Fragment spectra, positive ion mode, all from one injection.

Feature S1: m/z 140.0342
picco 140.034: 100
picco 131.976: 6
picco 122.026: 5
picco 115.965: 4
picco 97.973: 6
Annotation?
Ion formula C6H6NO3+; adduct and structure open. Retention time: 0.5 min.

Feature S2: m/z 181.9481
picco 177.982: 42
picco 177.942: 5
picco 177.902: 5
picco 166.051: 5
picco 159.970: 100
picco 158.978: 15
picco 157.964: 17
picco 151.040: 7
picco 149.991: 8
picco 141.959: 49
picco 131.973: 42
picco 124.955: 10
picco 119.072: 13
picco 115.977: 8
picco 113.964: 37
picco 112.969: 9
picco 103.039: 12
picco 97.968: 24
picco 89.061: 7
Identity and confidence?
Likely inorganic or metal-containing ion. (p = 0.80). Retention time: 0.6 min.

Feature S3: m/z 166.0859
picco 166.086: 21 C9H12NO2+ precursor
picco 162.006: 12
picco 151.052: 5
picco 149.057: 5
picco 144.001: 9
picco 143.983: 6
picco 136.954: 6
picco 131.047: 6
picco 125.985: 4
picco 124.045: 5
picco 121.083: 22
picco 120.081: 100 C8H10N+ phenylalanine immonium
picco 84.960: 26
Which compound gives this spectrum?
Phenylalanine, NC(Cc1ccccc1)C(=O)O; C9H11NO2, [M+H]+. No standard was run. Likely class: Carboxylic acids and derivatives. This scan alone may not settle the call. (p = 0.90). Retention time: 0.7 min.
Ranked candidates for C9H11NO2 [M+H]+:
- Phenylalanine, NC(Cc1ccccc1)C(=O)O, p=0.90
- not listed, p=0.10

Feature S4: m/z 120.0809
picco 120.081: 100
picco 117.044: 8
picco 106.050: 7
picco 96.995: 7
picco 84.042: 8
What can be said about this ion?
Tentative composition C8H10N+. May be an in-source fragment. Retention time: 0.7 min.

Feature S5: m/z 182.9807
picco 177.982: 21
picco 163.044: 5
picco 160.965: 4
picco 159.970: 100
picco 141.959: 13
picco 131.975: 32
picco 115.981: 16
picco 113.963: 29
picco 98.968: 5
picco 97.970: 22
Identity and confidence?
Likely inorganic or metal-containing ion. (p = 0.80). Retention time: 0.7 min.

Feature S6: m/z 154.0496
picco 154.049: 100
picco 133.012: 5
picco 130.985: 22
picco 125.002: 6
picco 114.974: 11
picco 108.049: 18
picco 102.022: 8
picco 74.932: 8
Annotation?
Ion formula C7H8NO3+; adduct and structure open. This scan alone may not settle the call. Retention time: 0.8 min.

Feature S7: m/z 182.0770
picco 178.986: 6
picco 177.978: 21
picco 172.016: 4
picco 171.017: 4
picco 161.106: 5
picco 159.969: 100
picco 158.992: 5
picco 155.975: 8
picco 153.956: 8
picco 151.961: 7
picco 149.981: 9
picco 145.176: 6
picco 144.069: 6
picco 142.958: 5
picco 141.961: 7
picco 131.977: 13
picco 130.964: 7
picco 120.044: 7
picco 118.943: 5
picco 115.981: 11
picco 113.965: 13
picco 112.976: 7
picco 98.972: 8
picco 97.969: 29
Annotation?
Likely inorganic or metal-containing ion. (p = 0.80). Retention time: 0.8 min.

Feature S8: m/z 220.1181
picco 220.117: 100 C9H18NO5+ precursor
picco 218.107: 8
picco 214.930: 4
picco 205.189: 7
picco 204.951: 7
picco 202.106: 46 C9H16NO4+ loss of H2O
picco 196.957: 10
picco 195.120: 4
picco 191.024: 8
picco 190.958: 4
picco 186.940: 7
picco 184.099: 15
picco 165.035: 5
picco 160.097: 8 C7H14NO3+ loss of C2H4O2
picco 131.068: 6
picco 124.076: 8 C7H10NO+ loss of C2H8O4
picco 103.076: 8 C5H11O2+
picco 103.054: 8 C8H7+
picco 90.055: 22 C3H8NO2+
picco 85.066: 8
Which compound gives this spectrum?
Tentatively pantothenic acid, CC(C)(CO)C(O)C(=O)NCCC(=O)O or a related isomer (C9H17NO5, [M+H]+). (p = 0.65). Retention time: 0.9 min.
Ranked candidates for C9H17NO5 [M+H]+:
- pantothenic acid, CC(C)(CO)C(O)C(=O)NCCC(=O)O, p=0.43
- not listed, p=0.57

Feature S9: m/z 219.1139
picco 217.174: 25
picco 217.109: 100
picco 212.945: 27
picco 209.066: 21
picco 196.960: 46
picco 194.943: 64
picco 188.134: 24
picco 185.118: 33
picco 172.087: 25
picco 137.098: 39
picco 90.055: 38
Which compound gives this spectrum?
Tentative composition C12H15N2O2+. This scan alone may not settle the call. Retention time: 1.1 min.

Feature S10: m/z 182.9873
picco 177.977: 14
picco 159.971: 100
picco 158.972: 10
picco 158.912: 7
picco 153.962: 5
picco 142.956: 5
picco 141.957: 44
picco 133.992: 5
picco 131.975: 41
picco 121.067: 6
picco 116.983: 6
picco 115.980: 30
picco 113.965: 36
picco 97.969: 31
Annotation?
Likely inorganic or metal-containing ion. (p = 0.80). Retention time: 1.2 min.

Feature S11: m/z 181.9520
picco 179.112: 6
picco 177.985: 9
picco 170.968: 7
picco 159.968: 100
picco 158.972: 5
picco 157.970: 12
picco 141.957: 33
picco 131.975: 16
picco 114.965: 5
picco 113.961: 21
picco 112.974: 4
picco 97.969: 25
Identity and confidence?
Likely inorganic or metal-containing ion. (p = 0.80). Retention time: 1.3 min.

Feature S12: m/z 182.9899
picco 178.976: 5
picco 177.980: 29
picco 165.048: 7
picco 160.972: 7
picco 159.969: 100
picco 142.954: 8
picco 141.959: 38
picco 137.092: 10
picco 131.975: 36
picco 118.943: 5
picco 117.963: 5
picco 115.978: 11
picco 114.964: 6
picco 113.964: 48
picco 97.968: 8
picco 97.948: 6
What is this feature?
Likely inorganic or metal-containing ion. (p = 0.80). Retention time: 1.4 min.

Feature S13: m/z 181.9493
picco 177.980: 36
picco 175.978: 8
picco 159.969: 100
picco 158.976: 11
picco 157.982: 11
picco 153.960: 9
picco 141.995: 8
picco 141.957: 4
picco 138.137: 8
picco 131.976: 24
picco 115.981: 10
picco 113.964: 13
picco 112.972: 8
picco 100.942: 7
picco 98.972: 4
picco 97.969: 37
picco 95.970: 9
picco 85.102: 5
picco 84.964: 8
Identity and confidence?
Likely inorganic or metal-containing ion. (p = 0.80). Retention time: 1.5 min.

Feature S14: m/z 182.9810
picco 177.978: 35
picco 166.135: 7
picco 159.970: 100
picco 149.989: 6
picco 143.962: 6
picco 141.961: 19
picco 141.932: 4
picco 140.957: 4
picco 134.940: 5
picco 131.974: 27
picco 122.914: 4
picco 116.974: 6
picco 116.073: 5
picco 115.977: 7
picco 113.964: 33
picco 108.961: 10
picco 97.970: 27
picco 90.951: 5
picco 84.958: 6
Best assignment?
Likely inorganic or metal-containing ion. This scan alone may not settle the call. (p = 0.66). Retention time: 1.6 min.

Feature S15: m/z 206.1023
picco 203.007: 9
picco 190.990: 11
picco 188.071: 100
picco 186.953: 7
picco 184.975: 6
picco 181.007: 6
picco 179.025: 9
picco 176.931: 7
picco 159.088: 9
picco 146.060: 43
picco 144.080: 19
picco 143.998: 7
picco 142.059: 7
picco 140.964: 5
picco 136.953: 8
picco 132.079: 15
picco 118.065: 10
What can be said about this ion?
Tentative composition C8H16NO5+. This ion alone may not settle the call. Some main peaks are unassigned, so the spectrum may be mixed. Retention time: 1.6 min.

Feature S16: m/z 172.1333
picco 172.133: 100 C9H18NO2+ precursor
picco 162.036: 6
picco 155.126: 5
picco 154.193: 2
picco 154.122: 38 C9H16NO+ loss of H2O
picco 153.036: 2
picco 150.014: 2
picco 149.939: 4
picco 138.078: 2
picco 137.098: 10
picco 132.004: 2
picco 119.088: 7
picco 112.080: 2
picco 109.101: 3 C8H13+ loss of CH5NO2
picco 91.056: 2
picco 88.983: 2
picco 84.959: 2
Best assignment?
Tentatively gabapentin, NCC1(CC(=O)O)CCCCC1 or a related isomer (C9H17NO2, [M+H]+). This scan alone may not settle the call. (p = 0.55). Retention time: 1.8 min.
Ranked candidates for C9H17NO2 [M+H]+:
- gabapentin, NCC1(CC(=O)O)CCCCC1, p=0.35
- not listed, p=0.65

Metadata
Species: Homo sapiens
Mass spectrometer: maXis
Study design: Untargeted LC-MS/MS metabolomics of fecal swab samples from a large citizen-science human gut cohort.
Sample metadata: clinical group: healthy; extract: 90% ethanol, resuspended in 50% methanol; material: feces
Title: AmericanGut3K dataset
